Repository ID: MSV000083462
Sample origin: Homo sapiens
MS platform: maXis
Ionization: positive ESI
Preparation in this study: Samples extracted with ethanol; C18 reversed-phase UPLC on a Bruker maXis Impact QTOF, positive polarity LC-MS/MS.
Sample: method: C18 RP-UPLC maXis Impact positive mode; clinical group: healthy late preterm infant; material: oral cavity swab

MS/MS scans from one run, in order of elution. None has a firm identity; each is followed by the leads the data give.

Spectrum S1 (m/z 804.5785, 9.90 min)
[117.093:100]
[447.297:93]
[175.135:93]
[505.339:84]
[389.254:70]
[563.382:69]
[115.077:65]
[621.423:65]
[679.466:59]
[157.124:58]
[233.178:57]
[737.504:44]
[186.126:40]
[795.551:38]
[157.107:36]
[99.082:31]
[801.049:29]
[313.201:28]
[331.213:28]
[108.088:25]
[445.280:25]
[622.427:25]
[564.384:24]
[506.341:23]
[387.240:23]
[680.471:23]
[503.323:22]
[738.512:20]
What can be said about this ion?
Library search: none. No confident formula.

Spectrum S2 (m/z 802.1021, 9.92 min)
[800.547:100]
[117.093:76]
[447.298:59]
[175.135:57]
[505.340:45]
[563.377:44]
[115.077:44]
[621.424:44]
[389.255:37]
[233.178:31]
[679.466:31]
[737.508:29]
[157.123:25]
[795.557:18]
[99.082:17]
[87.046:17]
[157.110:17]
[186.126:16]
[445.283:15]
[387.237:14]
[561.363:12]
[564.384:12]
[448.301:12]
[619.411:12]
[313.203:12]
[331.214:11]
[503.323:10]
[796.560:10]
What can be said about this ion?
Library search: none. No confident formula. Small ions: 87.046 C4H7O2+.

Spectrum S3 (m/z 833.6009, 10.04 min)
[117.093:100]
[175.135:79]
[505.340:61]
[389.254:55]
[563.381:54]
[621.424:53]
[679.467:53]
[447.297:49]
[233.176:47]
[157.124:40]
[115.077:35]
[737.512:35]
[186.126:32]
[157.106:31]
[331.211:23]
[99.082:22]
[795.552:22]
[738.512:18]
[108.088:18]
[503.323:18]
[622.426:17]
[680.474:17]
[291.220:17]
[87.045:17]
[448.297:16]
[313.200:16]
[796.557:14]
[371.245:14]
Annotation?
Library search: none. No confident formula. Small ions: 87.045 C4H7O2+.

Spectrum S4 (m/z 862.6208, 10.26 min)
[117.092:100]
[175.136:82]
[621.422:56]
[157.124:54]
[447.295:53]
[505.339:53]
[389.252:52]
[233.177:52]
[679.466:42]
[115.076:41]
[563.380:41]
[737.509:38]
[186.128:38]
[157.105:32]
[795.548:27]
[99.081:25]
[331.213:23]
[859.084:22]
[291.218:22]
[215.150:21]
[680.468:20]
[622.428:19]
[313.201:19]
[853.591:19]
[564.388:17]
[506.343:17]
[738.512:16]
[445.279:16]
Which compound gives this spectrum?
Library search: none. No confident formula.

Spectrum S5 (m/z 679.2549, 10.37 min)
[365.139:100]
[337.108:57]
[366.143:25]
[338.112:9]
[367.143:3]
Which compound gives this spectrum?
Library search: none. Ranked ion formulas (unconfirmed): C40H39O10+ 0.14.

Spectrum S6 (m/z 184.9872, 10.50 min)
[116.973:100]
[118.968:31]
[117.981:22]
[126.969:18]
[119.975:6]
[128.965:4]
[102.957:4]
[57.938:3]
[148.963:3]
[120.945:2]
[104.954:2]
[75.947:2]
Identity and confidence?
Likely inorganic or metal-containing ion.

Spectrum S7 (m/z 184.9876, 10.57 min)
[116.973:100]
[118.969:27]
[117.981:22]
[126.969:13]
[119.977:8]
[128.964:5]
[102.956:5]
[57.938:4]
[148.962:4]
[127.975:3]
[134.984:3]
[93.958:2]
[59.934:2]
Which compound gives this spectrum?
Likely inorganic or metal-containing ion.

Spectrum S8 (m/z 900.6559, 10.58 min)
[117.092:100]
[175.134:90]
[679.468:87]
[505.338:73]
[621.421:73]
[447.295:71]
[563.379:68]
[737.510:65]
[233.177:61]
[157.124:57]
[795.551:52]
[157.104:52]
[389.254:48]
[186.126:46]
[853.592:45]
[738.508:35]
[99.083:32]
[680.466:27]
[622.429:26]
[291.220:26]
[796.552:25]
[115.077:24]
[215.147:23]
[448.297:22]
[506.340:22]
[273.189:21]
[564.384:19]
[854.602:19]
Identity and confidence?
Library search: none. No confident formula.

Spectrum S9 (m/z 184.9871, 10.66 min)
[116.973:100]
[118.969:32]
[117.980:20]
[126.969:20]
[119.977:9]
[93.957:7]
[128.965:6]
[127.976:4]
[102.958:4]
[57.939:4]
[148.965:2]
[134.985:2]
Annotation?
Likely inorganic or metal-containing ion.

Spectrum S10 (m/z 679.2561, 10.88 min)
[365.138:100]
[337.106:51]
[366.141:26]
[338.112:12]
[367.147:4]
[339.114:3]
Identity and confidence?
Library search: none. Ranked ion formulas (unconfirmed): C33H43O15+ 0.17; C31H44NaO15+ 0.09.

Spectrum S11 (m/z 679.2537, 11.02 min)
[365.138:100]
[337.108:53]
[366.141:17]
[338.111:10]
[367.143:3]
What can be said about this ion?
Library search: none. Ranked ion formulas (unconfirmed): C40H39O10+ 0.17.

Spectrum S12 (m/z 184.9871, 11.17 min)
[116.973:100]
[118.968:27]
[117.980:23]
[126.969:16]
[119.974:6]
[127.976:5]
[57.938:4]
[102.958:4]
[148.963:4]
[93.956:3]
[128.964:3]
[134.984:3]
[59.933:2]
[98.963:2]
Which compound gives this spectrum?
Likely inorganic or metal-containing ion.

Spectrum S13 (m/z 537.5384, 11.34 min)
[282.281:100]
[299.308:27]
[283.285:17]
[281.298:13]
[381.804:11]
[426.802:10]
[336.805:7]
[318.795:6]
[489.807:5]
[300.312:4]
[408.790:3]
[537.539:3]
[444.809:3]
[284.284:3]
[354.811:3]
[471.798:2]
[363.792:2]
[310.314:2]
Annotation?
[M+H]+ of C34H68N2O2; a weak lead is N-[2-(hexadecanoylamino)ethyl]hexadecanamide, CCCCCCCCCCCCCCCC(=O)NCCNC(=O)CCCCCCCCCCCCCCC or something close to it. Likely class: Fatty Acyls.
Possible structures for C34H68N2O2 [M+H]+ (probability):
  N-[2-(hexadecanoylamino)ethyl]hexadecanamide, CCCCCCCCCCCCCCCC(=O)NCCNC(=O)CCCCCCCCCCCCCCC, p=66%
  none of these, p=34%
Peak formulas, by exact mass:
  537.539 C34H69N2O2+ precursor
  299.308 C18H39N2O+
  282.281 C18H36NO+
  281.298 C18H37N2+

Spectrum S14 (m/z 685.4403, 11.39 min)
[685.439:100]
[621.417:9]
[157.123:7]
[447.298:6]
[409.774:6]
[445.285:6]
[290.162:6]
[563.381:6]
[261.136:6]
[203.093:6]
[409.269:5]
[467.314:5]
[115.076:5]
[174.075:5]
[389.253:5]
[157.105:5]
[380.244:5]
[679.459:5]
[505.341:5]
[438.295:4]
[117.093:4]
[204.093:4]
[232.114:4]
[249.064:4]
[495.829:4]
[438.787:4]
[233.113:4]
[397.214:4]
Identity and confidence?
Tentative composition C42H63NaO4P+. Another ion of the same compound would help confirm this.

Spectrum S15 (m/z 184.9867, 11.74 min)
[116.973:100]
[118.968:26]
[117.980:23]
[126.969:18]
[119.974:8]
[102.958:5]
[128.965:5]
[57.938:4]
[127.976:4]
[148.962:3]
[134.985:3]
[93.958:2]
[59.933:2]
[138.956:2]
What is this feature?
Likely inorganic or metal-containing ion.

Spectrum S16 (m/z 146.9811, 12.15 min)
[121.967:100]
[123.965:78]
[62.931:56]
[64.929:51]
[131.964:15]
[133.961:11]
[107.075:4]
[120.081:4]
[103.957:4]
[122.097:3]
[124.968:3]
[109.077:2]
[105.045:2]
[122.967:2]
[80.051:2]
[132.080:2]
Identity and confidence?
Likely inorganic or metal-containing ion.

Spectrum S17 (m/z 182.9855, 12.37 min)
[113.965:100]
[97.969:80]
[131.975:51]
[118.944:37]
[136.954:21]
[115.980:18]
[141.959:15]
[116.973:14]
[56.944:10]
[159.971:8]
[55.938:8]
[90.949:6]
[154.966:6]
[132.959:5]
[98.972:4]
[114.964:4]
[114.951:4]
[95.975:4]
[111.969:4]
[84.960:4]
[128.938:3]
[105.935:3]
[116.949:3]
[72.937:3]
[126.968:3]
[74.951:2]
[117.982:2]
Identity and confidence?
Likely inorganic or metal-containing ion.

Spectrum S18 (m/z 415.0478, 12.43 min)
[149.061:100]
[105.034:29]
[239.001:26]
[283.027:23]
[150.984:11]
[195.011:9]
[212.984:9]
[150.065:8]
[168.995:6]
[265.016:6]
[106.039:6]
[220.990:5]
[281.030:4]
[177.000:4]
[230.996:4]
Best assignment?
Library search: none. Ranked ion formulas (unconfirmed): C18H16NaO8S+ 0.21.

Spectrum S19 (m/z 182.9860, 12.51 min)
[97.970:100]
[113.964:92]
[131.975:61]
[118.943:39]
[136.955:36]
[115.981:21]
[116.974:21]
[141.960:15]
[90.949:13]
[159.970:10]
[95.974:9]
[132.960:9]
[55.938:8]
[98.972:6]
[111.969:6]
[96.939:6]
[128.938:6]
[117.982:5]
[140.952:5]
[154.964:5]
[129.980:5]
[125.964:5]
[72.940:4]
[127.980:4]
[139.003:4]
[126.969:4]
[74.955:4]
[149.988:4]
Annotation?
Likely inorganic or metal-containing ion.
